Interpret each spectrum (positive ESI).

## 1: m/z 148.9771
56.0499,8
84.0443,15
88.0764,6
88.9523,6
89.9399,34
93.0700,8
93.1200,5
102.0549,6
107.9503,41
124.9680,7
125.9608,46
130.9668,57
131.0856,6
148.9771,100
Reads as iron adduct ion (FeC2H7NO3+). tR 2.5 min.

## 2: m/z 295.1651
55.0549,7 = C4H7+
86.0965,9 = C5H12N+
89.9950,6
93.0361,7
136.0619,25
136.0759,8 = C8H10NO+
162.0956,8
193.9272,6
195.1129,32 = C10H15N2O2+
197.8954,7
276.0684,7
295.1649,100 = C15H23N2O4+ precursor
Tentative composition C15H23N2O4+. tR 2.1 min.
Chance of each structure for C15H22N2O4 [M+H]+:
methyl 4-amino-N-(tert-butoxycarbonyl)phenylalaninate, COC(=O)C(Cc1ccc(N)cc1)NC(=O)OC(C)(C)C, p=0.10
not listed, p=0.90

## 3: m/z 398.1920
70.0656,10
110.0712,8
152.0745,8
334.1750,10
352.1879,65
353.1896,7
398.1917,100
Tentative formulas, best first: C18H28N3O7+ 0.70. Top candidate: [M+H]+ of C18H27N3O7. Assuming C18H28N3O7+: fragment formulas: 352.1879 C17H26N3O5+, 334.1750 C17H24N3O4+, 110.0712 C5H8N3+, 70.0656 C4H8N+. Losses from the precursor: CH2O2 + H2O to 334.1750. tR 2.2 min.

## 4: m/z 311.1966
83.0859,2 = C6H11+
207.1113,2
211.1440,12 = C11H19N2O2+
225.1236,2 = C11H17N2O3+ (loss of C5H10O)
283.8182,2
301.9106,2
311.1963,100 = C16H27N2O4+ precursor
Likely formula C16H26N2O4 ([M+H]+, ion C16H27N2O4+). This scan alone may not settle the call. tR 2.4 min.

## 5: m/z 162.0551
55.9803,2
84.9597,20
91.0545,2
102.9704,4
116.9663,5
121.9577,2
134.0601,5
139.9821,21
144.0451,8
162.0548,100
Tentative composition C9H8NO2+. tR 2.2 min.

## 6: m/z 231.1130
72.0810,33 = C4H10N+
83.9110,5
84.9599,11
162.0545,6 = C9H8NO2+ (loss of C4H7N)
186.0914,8 = C12H12NO+ (loss of CH3NO)
201.1028,5 = C12H13N2O+ (loss of CH2O)
214.0864,100 = C13H12NO2+ (loss of NH3)
215.0911,8
231.1128,89 = C13H15N2O2+ precursor
Likely formula C13H14N2O2 ([M+H]+, ion C13H15N2O2+). This scan alone may not settle the call. tR 2.1 min.

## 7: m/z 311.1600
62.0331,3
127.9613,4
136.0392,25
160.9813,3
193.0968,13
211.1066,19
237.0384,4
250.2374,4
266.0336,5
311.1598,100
Tentative composition C15H23N2O5+. This scan alone may not settle the call. tR 2.3 min.

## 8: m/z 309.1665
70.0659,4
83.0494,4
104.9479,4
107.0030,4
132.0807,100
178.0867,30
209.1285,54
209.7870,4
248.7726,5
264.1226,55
Unassigned. tR 2.4 min.

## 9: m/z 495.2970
70.0658,5 = C4H8N+
72.0810,8 = C4H10N+
84.0812,25 = C5H10N+
100.0759,12 = C5H10NO+
112.1120,32 = C7H14N+
129.1028,8 = C6H13N2O+
155.1176,15 = C8H15N2O+
293.1168,8 = C19H17O3+
350.1769,9 = C25H22N2+•
452.2510,10
466.2703,13 = C27H36N3O4+ (loss of CH3N)
495.2961,100 = C28H39N4O4+ precursor
Likely formula C28H38N4O4 ([M+H]+, ion C28H39N4O4+). tR 2.5 min.
Chance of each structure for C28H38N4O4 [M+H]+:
O=C1CC2NCCCNCCCCN(CCCN1)C(=O)CCc1ccc(O)c(c1)Oc1ccc2cc1 (in silico), p=0.13
O=C1CC(c2ccc(O)cc2)NCCCNCCCCN(C(=O)C=Cc2ccc(O)cc2)CCCN1, p=0.03
not listed, p=0.84

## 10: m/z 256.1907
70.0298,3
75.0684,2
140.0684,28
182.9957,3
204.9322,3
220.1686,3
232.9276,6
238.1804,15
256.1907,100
Tentative composition C14H26NO3+. tR 2.1 min.

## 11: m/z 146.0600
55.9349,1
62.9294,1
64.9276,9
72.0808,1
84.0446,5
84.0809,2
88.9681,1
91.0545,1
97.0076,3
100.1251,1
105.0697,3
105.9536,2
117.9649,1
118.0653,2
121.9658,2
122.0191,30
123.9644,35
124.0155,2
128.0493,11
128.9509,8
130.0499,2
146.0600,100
Composition C9H8NO+; not identified further. tR 2.4 min.

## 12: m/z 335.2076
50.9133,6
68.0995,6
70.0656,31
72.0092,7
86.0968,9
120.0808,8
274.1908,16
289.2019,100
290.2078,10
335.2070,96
Tentative formulas, best first: C17H27N4O3+ 0.87. Top candidate: [M+H]+ of C17H26N4O3. Assuming C17H27N4O3+: peaks explained: 289.2019 C16H25N4O+, 274.1908 C16H24N3O+, 120.0808 C8H10N+, 86.0968 C5H12N+, 70.0656 C4H8N+. Losses from the precursor: CH2O2 to 289.2019. tR 2.3 min.

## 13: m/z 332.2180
72.0810,100 = C4H10N+
74.0604,39 = C3H8NO+
86.0967,12 = C5H12N+
101.8512,7
111.0919,9 = C6H11N2+
123.0442,7 = C7H7O2+
127.0908,7
128.1071,35 = C7H14NO+
132.1019,10 = C6H14NO2+
155.1177,8 = C8H15N2O+
155.1317,6
163.8393,7
173.1288,52 = C8H17N2O2+
201.1222,49
233.1495,52 = C10H21N2O4+ (loss of C5H9NO)
Likely formula C15H29N3O5 ([M+H]+, ion C15H30N3O5+). Class: Polypeptides. tR 2.4 min.
Chance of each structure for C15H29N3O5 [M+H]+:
Val-Thr-Leu, CC(C)CC(NC(=O)C(NC(=O)C(N)C(C)C)C(C)O)C(=O)O, p=0.16
Val-Thr-Ile, CCC(C)C(NC(=O)C(NC(=O)C(N)C(C)C)C(C)O)C(=O)O, p=0.06
not listed, p=0.78

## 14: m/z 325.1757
55.0547,3 = C4H7+
83.0491,1 = C5H7O+
101.0597,4 = C5H9O2+
125.0709,1 = C6H9N2O+
126.0551,1 = C6H8NO2+
207.1127,10 = C11H15N2O2+
225.1234,10 = C11H17N2O3+
226.1264,1
307.1647,5 = C16H23N2O4+ (loss of H2O)
325.1754,100 = C16H25N2O5+ precursor
Tentative composition C16H25N2O5+. This scan alone may not settle the call. tR 2.4 min.

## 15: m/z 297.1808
66.0010,2
97.0761,14 = C5H9N2+
101.0598,3 = C5H9O2+
197.1280,18 = C10H17N2O2+
232.9290,4
250.9389,3
268.1365,2
297.1805,100 = C15H25N2O4+ precursor
Tentative composition C15H25N2O4+. tR 2.1 min.

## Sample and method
Species: Rattus norvegicus
MS platform: Q Exactive
Study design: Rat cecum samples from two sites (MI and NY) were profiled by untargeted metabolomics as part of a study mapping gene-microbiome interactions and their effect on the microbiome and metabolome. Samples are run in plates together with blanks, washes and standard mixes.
Run details: method: C18 reverse phase, positive mode, Q Exactive; extract: 50% MeOH; material: cecum; setting: site NY
Study: CMI - SEED - Cecum Metabolomics
